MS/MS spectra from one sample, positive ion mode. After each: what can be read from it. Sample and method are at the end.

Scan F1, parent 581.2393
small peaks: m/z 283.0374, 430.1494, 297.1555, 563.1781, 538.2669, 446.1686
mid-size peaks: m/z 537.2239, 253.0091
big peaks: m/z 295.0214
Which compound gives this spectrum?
Best ion formula, uncertain: C33H33N4O6+. This scan alone may not settle the call. Retention time: 179 s.
Fragment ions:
- m/z 537.2239 C32H31N3O5+•

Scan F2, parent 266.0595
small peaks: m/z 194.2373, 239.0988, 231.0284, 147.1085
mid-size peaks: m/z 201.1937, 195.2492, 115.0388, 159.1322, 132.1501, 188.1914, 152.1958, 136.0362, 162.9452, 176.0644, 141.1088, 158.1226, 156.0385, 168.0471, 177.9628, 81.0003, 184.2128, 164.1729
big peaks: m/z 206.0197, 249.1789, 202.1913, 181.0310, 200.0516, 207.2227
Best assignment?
Composition C11H12N3O3S+; not identified further. This scan alone may not settle the call. Much of the strong signal is not assigned to this ion. Retention time: 168 s.

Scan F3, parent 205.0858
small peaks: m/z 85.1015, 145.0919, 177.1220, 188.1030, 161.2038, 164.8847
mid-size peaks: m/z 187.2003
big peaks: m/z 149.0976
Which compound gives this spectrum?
Best ion formula, uncertain: C12H13O3+. This scan alone may not settle the call. Retention time: 195 s.

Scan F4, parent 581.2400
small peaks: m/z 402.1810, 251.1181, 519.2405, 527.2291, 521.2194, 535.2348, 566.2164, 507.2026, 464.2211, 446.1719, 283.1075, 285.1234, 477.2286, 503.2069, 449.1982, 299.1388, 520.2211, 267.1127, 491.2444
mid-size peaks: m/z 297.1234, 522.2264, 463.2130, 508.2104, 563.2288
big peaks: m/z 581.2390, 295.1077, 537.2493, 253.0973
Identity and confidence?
C33H33N4O6+; most likely C33H32N4O6 as [M+H]+. No structure assigned. Class: Tetrapyrroles and derivatives. Retention time: 158 s.
Fragment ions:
- m/z 581.2390 C33H33N4O6+ (precursor)
- m/z 563.2288 C33H31N4O5+ (H2O lost)
- m/z 537.2493 C32H33N4O4+ (CO2 lost)
- m/z 535.2348 C32H31N4O4+ (CH2O2 lost)
- m/z 527.2291 C30H31N4O5+ (C3H2O lost)
- m/z 519.2405 C32H31N4O3+ (CH2O3 lost)
- m/z 508.2104 C32H30NO5+ (CH3N3O lost)
- m/z 507.2026 C30H27N4O4+ (C3H6O2 lost)
- m/z 464.2211 C31H30NO3+
- m/z 402.1810 C24H24N3O3+
- m/z 297.1234 C17H17N2O3+
- m/z 295.1077 C17H15N2O3+
- m/z 253.0973 C15H13N2O2+
- m/z 251.1181 C16H15N2O+

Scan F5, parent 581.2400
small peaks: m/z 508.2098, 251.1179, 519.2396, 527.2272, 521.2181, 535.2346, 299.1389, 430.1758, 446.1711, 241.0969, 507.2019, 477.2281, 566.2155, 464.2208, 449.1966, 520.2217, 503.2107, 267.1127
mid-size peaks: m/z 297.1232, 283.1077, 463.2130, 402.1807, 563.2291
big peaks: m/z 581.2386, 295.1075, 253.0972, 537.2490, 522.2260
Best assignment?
C33H33N4O6+; most likely C33H32N4O6 as [M+H]+. No structure assigned. Class: Tetrapyrroles and derivatives. Retention time: 170 s.
Fragment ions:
- m/z 581.2386 C33H33N4O6+ (precursor)
- m/z 563.2291 C33H31N4O5+ (H2O lost)
- m/z 537.2490 C32H33N4O4+ (CO2 lost)
- m/z 535.2346 C32H31N4O4+ (CH2O2 lost)
- m/z 527.2272 C30H31N4O5+ (C3H2O lost)
- m/z 521.2181 C31H29N4O4+ (C2H4O2 lost)
- m/z 519.2396 C32H31N4O3+ (CH2O3 lost)
- m/z 446.1711 C25H24N3O5+
- m/z 430.1758 C25H24N3O4+
- m/z 402.1807 C24H24N3O3+
- m/z 299.1389 C17H19N2O3+
- m/z 297.1232 C17H17N2O3+
- m/z 295.1075 C17H15N2O3+
- m/z 283.1077 C16H15N2O3+
- m/z 253.0972 C15H13N2O2+
- m/z 251.1179 C16H15N2O+

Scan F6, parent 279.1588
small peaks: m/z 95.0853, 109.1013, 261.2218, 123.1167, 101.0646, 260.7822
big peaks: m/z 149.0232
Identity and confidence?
Tentatively Dibutyl phthalate, CCCCOC(=O)c1ccccc1C(=O)OCCCC or a related isomer (C16H22O4, [M+H]+). Class: Benzene and substituted derivatives. Retention time: 190 s.
Fragment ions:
- m/z 149.0232 C8H5O3+
- m/z 95.0853 C7H11+
Possible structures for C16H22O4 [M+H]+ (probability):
- Dibutyl phthalate, CCCCOC(=O)c1ccccc1C(=O)OCCCC 0.52
- Diisobutyl phthalate, CC(C)COC(=O)c1ccccc1C(=O)OCC(C)C 0.07
- MEHP, CCCCC(CC)COC(=O)c1ccccc1C(=O)O 0.05
- none of these 0.36

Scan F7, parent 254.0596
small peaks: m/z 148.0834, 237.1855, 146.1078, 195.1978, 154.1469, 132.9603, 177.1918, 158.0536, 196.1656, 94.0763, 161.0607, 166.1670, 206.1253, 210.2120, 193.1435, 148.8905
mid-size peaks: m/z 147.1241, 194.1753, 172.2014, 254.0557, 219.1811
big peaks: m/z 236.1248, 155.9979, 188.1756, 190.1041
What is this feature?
Composition C10H12N3O3S+; not identified further. This scan alone may not settle the call. Much of the strong signal is not assigned to this ion. Retention time: 153 s.

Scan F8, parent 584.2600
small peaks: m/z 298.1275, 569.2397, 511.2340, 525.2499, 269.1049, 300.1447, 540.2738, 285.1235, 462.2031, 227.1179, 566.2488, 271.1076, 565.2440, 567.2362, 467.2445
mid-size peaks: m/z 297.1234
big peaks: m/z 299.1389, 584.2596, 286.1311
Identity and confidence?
No annotation. Retention time: 180 s.

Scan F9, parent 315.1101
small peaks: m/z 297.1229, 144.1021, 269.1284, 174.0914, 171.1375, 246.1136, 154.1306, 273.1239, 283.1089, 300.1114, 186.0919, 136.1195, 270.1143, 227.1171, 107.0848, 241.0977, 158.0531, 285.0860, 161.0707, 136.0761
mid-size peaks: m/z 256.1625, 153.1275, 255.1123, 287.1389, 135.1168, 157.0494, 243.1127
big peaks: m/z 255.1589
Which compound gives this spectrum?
By mass alone: 157.0494 C7H9O4+, 153.1275 C10H17O+, 144.1021 C7H14NO2+, 135.1168 C10H15+. Retention time: 183 s.

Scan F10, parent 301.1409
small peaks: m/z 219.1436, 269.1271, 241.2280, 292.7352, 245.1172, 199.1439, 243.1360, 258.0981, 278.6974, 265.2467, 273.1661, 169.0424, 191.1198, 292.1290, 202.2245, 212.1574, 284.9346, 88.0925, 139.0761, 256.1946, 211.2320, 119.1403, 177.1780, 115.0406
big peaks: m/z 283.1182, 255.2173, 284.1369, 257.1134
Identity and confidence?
Best ion formula, uncertain: C16H22NaO4+. This scan alone may not settle the call. Much of the strong signal is not assigned to this ion. Retention time: 158 s.

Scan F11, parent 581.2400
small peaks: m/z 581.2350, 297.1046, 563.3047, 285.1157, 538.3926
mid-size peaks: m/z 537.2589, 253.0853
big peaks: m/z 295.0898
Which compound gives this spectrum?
Best ion formula, uncertain: C33H33N4O6+. This scan alone may not settle the call. Retention time: 159 s.

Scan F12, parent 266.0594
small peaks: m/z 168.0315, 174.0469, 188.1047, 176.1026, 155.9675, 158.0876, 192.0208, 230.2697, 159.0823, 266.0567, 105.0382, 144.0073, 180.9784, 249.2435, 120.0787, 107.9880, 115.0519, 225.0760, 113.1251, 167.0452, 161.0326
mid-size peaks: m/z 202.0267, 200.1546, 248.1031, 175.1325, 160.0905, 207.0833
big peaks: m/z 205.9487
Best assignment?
Composition C11H12N3O3S+; not identified further. This scan alone may not settle the call. Much of the strong signal is not assigned to this ion. Retention time: 153 s.

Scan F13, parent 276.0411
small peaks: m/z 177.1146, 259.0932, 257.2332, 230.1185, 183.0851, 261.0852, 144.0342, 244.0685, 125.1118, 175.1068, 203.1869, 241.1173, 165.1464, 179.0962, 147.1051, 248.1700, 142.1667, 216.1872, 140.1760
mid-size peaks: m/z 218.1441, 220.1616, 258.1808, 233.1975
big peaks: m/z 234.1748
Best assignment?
Composition C10H11N3NaO3S+; not identified further. Another ion of the same compound would help confirm this. Much of the strong signal is not assigned to this ion. Retention time: 150 s.

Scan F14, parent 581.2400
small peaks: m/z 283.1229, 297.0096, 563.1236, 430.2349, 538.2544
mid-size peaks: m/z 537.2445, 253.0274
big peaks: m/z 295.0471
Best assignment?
Best ion formula, uncertain: C33H33N4O6+. This scan alone may not settle the call. Retention time: 171 s.
Fragment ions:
- m/z 283.1229 C20H15N2+

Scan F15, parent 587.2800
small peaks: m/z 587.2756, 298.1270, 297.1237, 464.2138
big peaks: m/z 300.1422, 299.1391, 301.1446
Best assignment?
Ranked ion formulas (unconfirmed): C27H43N2O12+ (score 0.20, explains 100%). Retention time: 182 s.

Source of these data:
Species: Homo sapiens
Instrument: LTQ Velos ETD
Run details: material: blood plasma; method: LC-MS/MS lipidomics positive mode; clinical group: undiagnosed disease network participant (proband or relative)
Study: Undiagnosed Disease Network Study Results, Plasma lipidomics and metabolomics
